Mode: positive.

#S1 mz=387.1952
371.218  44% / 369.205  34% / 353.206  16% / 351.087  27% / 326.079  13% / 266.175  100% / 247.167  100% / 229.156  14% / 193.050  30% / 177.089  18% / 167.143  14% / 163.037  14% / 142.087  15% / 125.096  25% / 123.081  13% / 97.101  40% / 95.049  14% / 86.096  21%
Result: Losses from the precursor: H2S to 353.206. By mass alone: 167.143 C11H19O+, 142.087 C7H12NO2+, 125.096 C8H13O+, 123.081 C8H11O+, 97.101 C7H13+, 95.049 C6H7O+, 86.096 C5H12N+. Often a marker: 86.096 (leucine or isoleucine immonium); isomers are possible. RT = 4.0 min

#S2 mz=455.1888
393.151  6% / 362.128  8% / 361.125  64% / 347.110  11% / 331.115  11% / 329.099  38% / 317.100  9% / 299.089  9% / 255.099  6% / 239.125  13% <C11H20NaO4+> / 225.110  23% <C10H18NaO4+> / 209.115  6% <C10H18NaO3+> / 207.099  10% <C10H16NaO3+> / 195.099  15% <C9H16NaO3+> / 177.088  24% <C9H14NaO2+> / 165.088  9% <C8H14NaO2+> / 163.073  100% <C8H12NaO2+> / 109.028  11% <C6H5O2+>
Result: Ion formula probably C20H32NaO10+. Another ion of the same compound would help confirm this. Estimated probability 0.57. RT = 4.1 min

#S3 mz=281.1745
281.174  14% <C16H25O4+ precursor> / 272.081  33% / 263.164  14% <C16H23O3+ (H2O lost)> / 258.092  39% / 245.154  44% <C16H21O2+ (2 H2O lost)> / 226.951  13% / 199.148  16% <C15H19+ (CH6O4 lost)> / 175.112  16% <C12H15O+> / 165.128  28% <C11H17O+> / 149.133  19% <C11H17+> / 147.117  35% <C11H15+> / 145.101  18% <C11H13+> / 123.080  17% <C8H11O+> / 115.039  100% <C5H7O3+> / 97.028  13% <C5H5O2+> / 95.086  16% <C7H11+> / 88.039  20% / 73.028  42% <C3H5O2+>
Result: Ion C16H25O4+, likely [M+H]+ of C16H24O4; structure open. Estimated probability 0.87. RT = 4.0 min

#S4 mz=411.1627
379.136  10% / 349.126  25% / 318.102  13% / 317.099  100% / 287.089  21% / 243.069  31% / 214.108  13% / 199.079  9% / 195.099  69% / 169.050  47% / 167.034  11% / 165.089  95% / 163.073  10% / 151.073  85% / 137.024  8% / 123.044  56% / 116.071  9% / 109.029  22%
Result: Losses from the precursor: CH4O to 379.136. By mass alone: 169.050 C8H9O4+, 123.044 C7H7O2+, 116.071 C5H10NO2+, 109.029 C6H5O2+. RT = 4.1 min

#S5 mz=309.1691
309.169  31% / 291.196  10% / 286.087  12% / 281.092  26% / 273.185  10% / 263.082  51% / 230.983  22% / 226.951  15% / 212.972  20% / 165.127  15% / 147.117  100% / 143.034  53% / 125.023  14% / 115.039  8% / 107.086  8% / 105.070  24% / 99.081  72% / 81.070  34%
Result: Losses from the precursor: C6H10O5 to 147.117. By mass alone: 165.127 C11H17O+, 147.117 C11H15+, 143.034 C6H7O4+, 125.023 C6H5O3+, 115.039 C5H7O3+, 107.086 C8H11+, 105.070 C8H9+, 99.081 C6H11O+, 81.070 C6H9+. RT = 4.0 min

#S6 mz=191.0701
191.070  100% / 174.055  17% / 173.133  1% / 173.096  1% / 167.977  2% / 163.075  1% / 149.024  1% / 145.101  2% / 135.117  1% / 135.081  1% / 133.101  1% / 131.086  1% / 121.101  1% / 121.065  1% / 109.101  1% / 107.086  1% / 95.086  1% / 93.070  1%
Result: Likely calcium adduct ion: CaC5H15N2O3+. Estimated probability 0.57. RT = 4.0 min

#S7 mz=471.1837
407.242  6% / 391.136  30% / 375.214  7% / 365.120  6% <C16H22NaO8+> / 361.125  18% / 347.110  44% / 331.116  5% / 329.099  33% / 317.100  11% / 299.089  7% / 287.090  5% / 225.110  8% <C10H18NaO4+> / 207.099  17% <C10H16NaO3+> / 195.099  12% <C9H16NaO3+> / 177.088  30% <C9H14NaO2+> / 165.089  13% <C8H14NaO2+> / 163.073  100% <C8H12NaO2+> / 109.028  7% <C6H5O2+>
Result: Ion formula probably C20H32NaO11+. Another ion of the same compound would help confirm this. Estimated probability 0.57. RT = 4.0 min

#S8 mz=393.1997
393.199  100% <C18H30N2NaO6+ precursor> / 361.125  4% / 331.115  5% / 317.099  12% / 309.142  13% <C13H22N2NaO5+ (C5H8O lost)> / 288.157  6% <C15H23NNaO3+> / 287.089  6% / 243.099  3% <C13H16NaO3+> / 220.095  4% <C10H15NNaO3+> / 195.099  8% <C9H16NaO3+> / 177.089  3% <C9H14NaO2+> / 167.034  4% <C8H7O4+> / 165.088  29% <C8H14NaO2+> / 163.073  6% <C8H12NaO2+> / 151.073  17% <C7H12NaO2+> / 149.023  4% <C8H5O3+> / 137.024  3% <C7H5O3+> / 109.029  11% <C6H5O2+>
Result: Ion C18H30N2NaO6+, likely [M+Na]+ of C18H30N2O6; structure open. Estimated probability 0.78. RT = 4.0 min

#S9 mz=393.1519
393.153  19% <C18H26NaO8+ precursor> / 363.141  9% <C17H24NaO7+ (CH2O lost)> / 361.126  12% <C17H22NaO7+ (CH4O lost)> / 331.115  13% <C16H20NaO6+ (C2H6O2 lost)> / 317.099  40% <C15H18NaO6+ (C3H8O2 lost)> / 309.142  6% / 287.089  18% <C14H16NaO5+> / 243.099  12% <C13H16NaO3+> / 225.089  8% <C13H14NaO2+> / 195.099  25% <C9H16NaO3+> / 167.034  12% <C8H7O4+> / 165.088  100% <C8H14NaO2+> / 163.073  8% <C8H12NaO2+> / 151.073  62% <C7H12NaO2+> / 149.023  6% <C8H5O3+> / 139.039  6% <C7H7O3+> / 137.023  11% <C7H5O3+> / 109.029  38% <C6H5O2+>
Result: Ion C18H26NaO8+, likely [M+Na]+ of C18H26O8; structure open. This scan alone may not settle the call. Estimated probability 0.86. RT = 4.1 min.
Candidates for C18H26O8 [M+Na]+, with the chance of each: O=C(O)C1CCC(CCC2CCC(C(=O)O)C(C(=O)O)C2)CC1C(=O)O, p=0.05; O=C(O)CCC1(CCC(=O)O)C=CCCC1(CCC(=O)O)CCC(=O)O (in silico), p=0.04; C=CCCCCCCCCC1CC2(OC(=O)C(O)C2(O)C(=O)O)C(=O)O1, p=0.04; CC(C1CCCC(C(=O)O)C1C(=O)O)C1CCCC(C(=O)O)C1C(=O)O, p=0.03; not listed, p=0.84

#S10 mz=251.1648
235.169  98% / 217.159  86% / 217.086  33% / 210.076  69% / 207.174  53% <C14H23O+ (CO2 lost)> / 199.148  27% / 189.164  77% <C14H21+ (CH2O3 lost)> / 147.117  39% <C11H15+> / 137.096  35% <C9H13O+> / 133.101  38% <C10H13+> / 125.096  37% <C8H13O+> / 121.101  28% <C9H13+> / 119.086  38% <C9H11+> / 109.101  100% <C8H13+> / 107.086  59% <C8H11+> / 97.101  24% <C7H13+> / 95.086  42% <C7H11+> / 81.070  52% <C6H9+>
Result: Ion formula probably C15H23O3+. Estimated probability 0.59. RT = 4.0 min

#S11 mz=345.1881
299.057  3% / 283.151  6% <C11H19N6O3+ (C2H6O2 lost)> / 269.136  4% <C10H17N6O3+ (C3H8O2 lost)> / 253.141  5% <C10H17N6O2+ (C3H8O3 lost)> / 239.125  7% <C9H15N6O2+> / 208.102  3% / 207.099  61% / 178.092  4% / 177.088  100% <C7H9N6+> / 163.073  41% <C6H7N6+>
Result: Ion formula probably C13H25N6O5+. Another ion of the same compound would help confirm this. Estimated probability 0.71. RT = 4.0 min

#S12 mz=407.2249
363.199  3% / 345.188  4% <C13H25N6O5+ (C2H6O2 lost)> / 315.178  3% / 301.162  6% <C11H21N6O4+> / 287.146  3% / 284.154  3% / 283.151  35% / 270.139  2% / 269.136  30% / 253.141  12% / 239.125  14% / 208.102  5% / 207.099  100% <C8H11N6O+> / 178.093  4% / 177.088  86% <C7H9N6+> / 163.073  40% <C6H7N6+>
Result: Ion C15H31N6O7+, likely [M+H]+ of C15H30N6O7; structure open. Estimated probability 0.75. RT = 4.0 min.
Candidates for C15H30N6O7 [M+H]+, with the chance of each: COCOCN(COC)c1nc(N(CO)COC)nc(N(COC)COC)n1, p=0.49; not listed, p=0.51

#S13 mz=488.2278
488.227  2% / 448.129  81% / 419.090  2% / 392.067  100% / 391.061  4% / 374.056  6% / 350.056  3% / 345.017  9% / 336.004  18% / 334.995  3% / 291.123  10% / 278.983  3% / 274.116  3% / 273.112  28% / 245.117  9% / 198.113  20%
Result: Ion formula probably C26H34NO8+. This scan alone may not settle the call. Much of the strong signal is not assigned to this ion. RT = 4.1 min

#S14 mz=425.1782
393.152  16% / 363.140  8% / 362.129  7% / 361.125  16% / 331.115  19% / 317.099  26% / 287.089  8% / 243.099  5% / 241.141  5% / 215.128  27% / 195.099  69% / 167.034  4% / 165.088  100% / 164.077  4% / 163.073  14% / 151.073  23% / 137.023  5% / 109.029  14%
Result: Losses from the precursor: CH4O to 393.152. By mass alone: 109.029 C6H5O2+. RT = 4.1 min

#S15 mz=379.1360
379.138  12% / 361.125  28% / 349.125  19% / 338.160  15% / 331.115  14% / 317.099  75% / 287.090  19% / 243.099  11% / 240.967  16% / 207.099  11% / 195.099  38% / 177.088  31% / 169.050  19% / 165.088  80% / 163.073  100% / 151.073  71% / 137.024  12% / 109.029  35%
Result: Losses from the precursor: H2O to 361.125, CH2O to 349.125. By mass alone: 169.050 C8H9O4+, 109.029 C6H5O2+. Tentative formulas, best first: C17H24NaO8+ (88% of fragment height). RT = 4.1 min

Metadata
Organism: Alternaria
MS platform: Q Exactive
Preparation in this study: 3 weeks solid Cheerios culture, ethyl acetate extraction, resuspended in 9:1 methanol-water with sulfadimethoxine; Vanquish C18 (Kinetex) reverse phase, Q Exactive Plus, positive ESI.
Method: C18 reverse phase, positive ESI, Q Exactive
Material: fungal culture extract
Extract: ethyl acetate
Time: 3 weeks
Data set: Chemical and Genetic Fungal Diversity
Tags: LCMS, ALTERNARIA
